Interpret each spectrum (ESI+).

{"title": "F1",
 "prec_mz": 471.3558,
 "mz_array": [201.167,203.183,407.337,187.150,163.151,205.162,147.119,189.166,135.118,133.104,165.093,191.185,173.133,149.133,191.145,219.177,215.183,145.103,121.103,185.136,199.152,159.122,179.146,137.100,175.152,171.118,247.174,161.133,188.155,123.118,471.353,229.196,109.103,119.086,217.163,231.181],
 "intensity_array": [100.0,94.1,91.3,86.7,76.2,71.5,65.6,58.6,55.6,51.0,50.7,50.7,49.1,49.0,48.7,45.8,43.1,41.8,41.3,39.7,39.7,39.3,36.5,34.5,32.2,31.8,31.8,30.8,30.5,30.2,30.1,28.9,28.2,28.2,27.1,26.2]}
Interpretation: Losses from the precursor: CH2O2 + H2O to 407.337. By mass alone: 173.133 C13H17+, 161.133 C12H17+, 149.133 C11H17+, 119.086 C9H11+. Eluted at 566 s.

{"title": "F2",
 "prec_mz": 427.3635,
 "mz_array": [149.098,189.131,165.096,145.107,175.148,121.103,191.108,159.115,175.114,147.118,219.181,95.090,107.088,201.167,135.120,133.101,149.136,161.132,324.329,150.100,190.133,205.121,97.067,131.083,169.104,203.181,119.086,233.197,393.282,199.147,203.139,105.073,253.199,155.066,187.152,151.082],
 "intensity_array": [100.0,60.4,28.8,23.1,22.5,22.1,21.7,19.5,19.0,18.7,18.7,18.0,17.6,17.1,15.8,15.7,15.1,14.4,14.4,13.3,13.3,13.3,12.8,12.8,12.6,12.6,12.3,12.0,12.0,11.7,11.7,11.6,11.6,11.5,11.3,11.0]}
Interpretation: By mass alone: 145.107 C5H13N4O+, 133.101 C10H13+, 119.086 C9H11+. Eluted at 566 s.

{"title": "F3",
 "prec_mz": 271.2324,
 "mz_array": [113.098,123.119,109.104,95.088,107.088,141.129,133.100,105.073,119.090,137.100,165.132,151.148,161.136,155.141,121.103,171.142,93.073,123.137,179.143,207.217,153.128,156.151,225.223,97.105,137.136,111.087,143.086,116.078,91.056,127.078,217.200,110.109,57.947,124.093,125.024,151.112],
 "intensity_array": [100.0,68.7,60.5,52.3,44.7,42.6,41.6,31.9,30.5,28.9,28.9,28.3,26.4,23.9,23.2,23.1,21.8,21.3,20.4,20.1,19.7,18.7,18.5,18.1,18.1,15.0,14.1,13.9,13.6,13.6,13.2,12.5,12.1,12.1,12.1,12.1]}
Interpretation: Losses from the precursor: 3 H2O to 217.200, CH2O2 + H2O to 207.217. Eluted at 569 s.

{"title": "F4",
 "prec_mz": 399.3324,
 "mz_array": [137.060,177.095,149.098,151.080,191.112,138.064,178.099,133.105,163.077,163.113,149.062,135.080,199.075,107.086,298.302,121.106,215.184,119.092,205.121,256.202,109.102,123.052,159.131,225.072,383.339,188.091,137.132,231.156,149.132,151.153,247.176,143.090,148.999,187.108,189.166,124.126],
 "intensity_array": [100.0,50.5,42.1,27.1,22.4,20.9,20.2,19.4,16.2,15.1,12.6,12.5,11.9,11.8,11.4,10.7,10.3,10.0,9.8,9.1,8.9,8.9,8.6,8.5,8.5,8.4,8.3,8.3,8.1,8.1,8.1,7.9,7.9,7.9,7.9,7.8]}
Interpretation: By mass alone: 149.132 C11H17+, 137.132 C10H17+, 109.102 C8H13+, 107.086 C8H11+. Eluted at 575 s.

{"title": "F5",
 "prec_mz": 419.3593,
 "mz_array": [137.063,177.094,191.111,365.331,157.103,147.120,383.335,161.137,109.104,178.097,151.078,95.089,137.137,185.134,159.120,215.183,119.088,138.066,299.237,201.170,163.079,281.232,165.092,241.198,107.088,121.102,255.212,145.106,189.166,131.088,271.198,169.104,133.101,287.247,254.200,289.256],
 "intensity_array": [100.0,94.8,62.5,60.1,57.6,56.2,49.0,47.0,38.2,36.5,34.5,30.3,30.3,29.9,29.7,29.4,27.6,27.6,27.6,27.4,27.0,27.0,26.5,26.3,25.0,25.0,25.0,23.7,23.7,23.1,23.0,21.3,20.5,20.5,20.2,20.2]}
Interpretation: Losses from the precursor: 2 H2O to 383.335. By mass alone: 133.101 C10H13+, 121.102 C9H13+. Eluted at 585 s.

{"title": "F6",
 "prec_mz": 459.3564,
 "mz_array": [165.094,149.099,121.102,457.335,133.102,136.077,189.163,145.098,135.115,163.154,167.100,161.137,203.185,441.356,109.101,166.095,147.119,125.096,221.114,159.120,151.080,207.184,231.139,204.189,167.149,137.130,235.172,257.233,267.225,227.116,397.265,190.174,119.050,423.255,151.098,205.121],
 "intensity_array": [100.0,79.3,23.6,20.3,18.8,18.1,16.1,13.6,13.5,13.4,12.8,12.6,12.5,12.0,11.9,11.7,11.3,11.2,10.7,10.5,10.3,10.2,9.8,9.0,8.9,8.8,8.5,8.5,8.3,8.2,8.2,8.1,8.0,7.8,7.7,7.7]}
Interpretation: By mass alone: 163.154 C6H19N4O+, 121.102 C9H13+, 109.101 C8H13+. Eluted at 586 s.

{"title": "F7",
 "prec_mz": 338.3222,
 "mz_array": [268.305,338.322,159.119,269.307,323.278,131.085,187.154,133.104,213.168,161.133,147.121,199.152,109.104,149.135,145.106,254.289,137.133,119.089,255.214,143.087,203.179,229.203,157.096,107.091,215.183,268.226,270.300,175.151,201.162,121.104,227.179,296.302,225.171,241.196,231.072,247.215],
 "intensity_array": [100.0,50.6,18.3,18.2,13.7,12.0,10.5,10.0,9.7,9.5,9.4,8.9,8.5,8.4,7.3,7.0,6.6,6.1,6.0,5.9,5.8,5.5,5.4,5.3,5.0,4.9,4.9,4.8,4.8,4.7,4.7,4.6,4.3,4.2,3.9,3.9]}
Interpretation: By mass alone: 137.133 C10H17+, 131.085 C10H11+. Eluted at 587 s.

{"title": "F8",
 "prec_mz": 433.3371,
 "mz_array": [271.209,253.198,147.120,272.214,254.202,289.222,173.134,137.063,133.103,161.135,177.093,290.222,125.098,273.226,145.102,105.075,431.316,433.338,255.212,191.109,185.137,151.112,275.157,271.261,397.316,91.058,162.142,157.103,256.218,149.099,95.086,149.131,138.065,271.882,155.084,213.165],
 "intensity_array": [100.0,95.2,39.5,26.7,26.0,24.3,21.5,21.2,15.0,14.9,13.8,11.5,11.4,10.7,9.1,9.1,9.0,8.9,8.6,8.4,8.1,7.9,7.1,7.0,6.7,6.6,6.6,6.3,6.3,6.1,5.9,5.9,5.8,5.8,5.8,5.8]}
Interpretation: By mass alone: 151.112 C10H15O+, 145.102 C11H13+, 95.086 C7H11+. Eluted at 595 s.

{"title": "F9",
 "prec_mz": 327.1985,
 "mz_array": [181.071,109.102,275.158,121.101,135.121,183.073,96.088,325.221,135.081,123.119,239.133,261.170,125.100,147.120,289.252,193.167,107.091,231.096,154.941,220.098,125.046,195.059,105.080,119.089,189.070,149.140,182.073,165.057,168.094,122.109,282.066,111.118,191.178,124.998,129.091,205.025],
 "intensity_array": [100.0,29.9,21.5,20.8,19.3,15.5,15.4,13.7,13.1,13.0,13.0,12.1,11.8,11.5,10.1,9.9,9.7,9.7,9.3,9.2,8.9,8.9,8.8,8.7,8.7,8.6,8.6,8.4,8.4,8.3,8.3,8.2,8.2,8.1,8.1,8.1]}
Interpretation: By mass alone: 149.140 C5H17N4O+, 135.081 C9H11O+, 121.101 C9H13+. Eluted at 597 s.

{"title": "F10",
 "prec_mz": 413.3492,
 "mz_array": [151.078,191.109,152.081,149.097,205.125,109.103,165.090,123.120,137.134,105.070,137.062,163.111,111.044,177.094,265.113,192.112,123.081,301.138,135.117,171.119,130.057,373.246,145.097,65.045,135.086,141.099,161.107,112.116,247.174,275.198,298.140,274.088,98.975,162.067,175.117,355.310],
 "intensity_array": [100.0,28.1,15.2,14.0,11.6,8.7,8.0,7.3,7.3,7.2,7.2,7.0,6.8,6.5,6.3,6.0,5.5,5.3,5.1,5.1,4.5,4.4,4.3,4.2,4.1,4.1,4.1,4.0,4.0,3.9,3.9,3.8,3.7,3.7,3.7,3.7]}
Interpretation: By mass alone: 135.117 C10H15+, 123.081 C8H11O+, 105.070 C8H9+. Eluted at 607 s.

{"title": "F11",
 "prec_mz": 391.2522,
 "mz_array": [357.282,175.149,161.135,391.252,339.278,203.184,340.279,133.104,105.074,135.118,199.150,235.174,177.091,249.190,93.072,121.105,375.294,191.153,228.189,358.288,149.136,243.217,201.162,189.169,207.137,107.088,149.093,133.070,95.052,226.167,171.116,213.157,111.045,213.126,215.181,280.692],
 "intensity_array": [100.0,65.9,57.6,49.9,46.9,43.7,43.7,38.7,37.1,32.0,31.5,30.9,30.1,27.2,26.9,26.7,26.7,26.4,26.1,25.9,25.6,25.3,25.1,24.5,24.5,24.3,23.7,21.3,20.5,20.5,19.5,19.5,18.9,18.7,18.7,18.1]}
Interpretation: By mass alone: 171.116 C13H15+, 111.045 C6H7O2+. Eluted at 611 s.

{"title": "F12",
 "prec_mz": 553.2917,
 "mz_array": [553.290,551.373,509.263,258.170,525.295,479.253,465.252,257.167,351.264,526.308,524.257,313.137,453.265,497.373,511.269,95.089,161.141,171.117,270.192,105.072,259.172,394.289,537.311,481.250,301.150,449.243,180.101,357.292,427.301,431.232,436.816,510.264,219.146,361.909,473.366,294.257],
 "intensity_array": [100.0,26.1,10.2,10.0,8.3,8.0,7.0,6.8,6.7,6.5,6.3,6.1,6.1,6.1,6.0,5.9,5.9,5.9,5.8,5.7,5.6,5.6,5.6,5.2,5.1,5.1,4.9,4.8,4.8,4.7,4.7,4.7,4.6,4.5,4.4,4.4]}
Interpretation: Losses from the precursor: CO to 525.295. By mass alone: 171.117 C13H15+, 161.141 C6H17N4O+. Eluted at 611 s.

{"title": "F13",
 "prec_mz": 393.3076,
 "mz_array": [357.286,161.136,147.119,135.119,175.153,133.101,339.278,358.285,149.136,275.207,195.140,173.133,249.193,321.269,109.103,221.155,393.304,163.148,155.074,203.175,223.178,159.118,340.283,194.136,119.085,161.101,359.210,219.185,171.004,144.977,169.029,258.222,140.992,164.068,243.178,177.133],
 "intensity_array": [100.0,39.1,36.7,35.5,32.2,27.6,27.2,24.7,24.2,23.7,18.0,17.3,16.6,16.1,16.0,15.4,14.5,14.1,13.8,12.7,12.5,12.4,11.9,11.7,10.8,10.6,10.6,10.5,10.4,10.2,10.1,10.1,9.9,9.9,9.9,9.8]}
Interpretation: Losses from the precursor: 2 H2O to 357.286. By mass alone: 173.133 C13H17+, 163.148 C12H19+, 133.101 C10H13+, 119.085 C9H11+. Eluted at 616 s.

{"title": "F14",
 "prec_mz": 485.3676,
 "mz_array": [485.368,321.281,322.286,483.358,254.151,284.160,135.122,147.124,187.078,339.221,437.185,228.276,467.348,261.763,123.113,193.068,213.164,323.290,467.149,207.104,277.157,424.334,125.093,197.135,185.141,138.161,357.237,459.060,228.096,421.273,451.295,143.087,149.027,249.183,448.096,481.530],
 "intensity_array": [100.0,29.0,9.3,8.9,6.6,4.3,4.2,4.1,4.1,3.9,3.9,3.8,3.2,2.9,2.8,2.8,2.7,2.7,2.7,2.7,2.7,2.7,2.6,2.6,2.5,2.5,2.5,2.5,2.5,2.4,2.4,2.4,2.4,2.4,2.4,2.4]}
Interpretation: By mass alone: 147.124 C5H15N4O+. Eluted at 630 s.

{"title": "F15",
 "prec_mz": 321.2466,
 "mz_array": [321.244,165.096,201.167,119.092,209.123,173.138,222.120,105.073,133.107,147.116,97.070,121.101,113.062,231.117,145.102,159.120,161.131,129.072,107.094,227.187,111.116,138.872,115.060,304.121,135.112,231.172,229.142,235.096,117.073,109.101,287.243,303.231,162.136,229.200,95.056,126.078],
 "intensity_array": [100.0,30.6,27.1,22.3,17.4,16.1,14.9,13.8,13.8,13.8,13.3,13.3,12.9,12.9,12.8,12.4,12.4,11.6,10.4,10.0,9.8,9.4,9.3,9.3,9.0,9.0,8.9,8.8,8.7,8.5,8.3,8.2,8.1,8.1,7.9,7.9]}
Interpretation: By mass alone: 173.138 C7H17N4O+, 121.101 C9H13+, 111.116 C8H15+, 109.101 C8H13+. Eluted at 639 s.

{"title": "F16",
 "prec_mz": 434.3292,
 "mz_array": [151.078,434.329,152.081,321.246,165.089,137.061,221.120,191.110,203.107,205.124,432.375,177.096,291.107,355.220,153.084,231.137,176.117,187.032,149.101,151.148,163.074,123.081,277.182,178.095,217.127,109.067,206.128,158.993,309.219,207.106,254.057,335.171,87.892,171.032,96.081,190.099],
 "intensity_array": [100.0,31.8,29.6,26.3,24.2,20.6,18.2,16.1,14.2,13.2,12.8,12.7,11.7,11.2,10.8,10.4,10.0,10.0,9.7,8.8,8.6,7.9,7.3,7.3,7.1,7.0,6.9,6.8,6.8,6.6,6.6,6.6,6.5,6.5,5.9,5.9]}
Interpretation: Tentative composition C26H44NO4+. A better scan would help confirm this. Some main peaks are unassigned, so the spectrum may be mixed. Eluted at 651 s.

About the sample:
The study covers: Homo sapiens, Rattus norvegicus
Instrument: maXis
Preparation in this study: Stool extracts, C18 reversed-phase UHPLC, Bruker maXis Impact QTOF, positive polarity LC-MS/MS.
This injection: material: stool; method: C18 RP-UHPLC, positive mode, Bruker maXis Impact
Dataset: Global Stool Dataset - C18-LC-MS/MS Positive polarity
